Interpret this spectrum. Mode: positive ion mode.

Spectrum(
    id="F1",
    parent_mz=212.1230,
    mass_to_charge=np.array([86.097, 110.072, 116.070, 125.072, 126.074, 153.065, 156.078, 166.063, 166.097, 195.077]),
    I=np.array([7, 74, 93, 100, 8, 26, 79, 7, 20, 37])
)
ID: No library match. No formula scored well. Small ions: 86.097 C5H12N+. It comes off at 59 s.

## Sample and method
Organism or sample type: Prevotella oralis
Mass spectrometer: maXis
Sample metadata: extract: methanol; medium: fecal culture medium with bile salts; time: 72 h anaerobic incubation; method: polar C18 reverse phase, positive ESI, maXis Q-ToF; strain: Prevotella oralis HGA0225; material: bacterial culture
Study: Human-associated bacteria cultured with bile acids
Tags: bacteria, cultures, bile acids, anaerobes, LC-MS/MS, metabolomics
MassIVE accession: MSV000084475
